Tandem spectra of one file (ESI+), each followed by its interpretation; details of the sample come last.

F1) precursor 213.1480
Strong [>15%]: [71.0499 [C4H7O+]; 81.0704 [C6H9+]; 93.0703 [C7H9+]; 95.0858 [C7H11+]; 97.0651 [C6H9O+]; 97.1014 [C7H13+]; 125.0960 [C8H13O+]; 195.1385 [C12H19O2+]; 196.1323; 213.1475 [precursor]]
Result: C12H21O3+; most likely C12H20O3 as [M+H]+. No structure assigned. Estimated probability 0.84. RT 8.0 min.

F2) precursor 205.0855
Strong [>15%]: [57.0705 [C4H9+]; 87.0445 [C4H7O2+]; 149.0230 [C8H5O3+]]
Weak [<15%]: [110.8880]
Result: [M+H-H2O]+ of C12H14O4; best candidate, uncertain: Monobutyl phthalate, CCCCOC(=O)c1ccccc1C(=O)O. Estimated probability 0.66. RT 12.2 min.
Chance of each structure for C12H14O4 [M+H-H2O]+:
Monobutyl phthalate, CCCCOC(=O)c1ccccc1C(=O)O, p=66%
none of these, p=34%

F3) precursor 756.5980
Strong [>15%]: [184.0735 [C9H12O4+•]; 259.2425 [C19H31+]; 276.2674 [C19H34N+]]
Weak [<15%]: [90.0263; 124.9571; 211.8104; 277.2718; 294.2782 [C19H36NO+]; 643.9379; 733.2162]
Result: Probably HexCer 37:2;O3, C43H81NO9, as [M+H]+. Estimated probability 0.77. RT 12.9 min.

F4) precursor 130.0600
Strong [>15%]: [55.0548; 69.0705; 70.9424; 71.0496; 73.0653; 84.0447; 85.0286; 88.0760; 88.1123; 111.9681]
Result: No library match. Formula: undetermined. Small ions: 85.0286 C4H5O2+, 84.0447 C4H6NO+. Often a marker: 84.0447 (glutamate or glutamine fragment); isomers are possible. RT 2.3 min.

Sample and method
The study covers: Bacteria, Fungi
Mass spectrometer: Q Exactive Plus
Material: building material coupon swab
Setting: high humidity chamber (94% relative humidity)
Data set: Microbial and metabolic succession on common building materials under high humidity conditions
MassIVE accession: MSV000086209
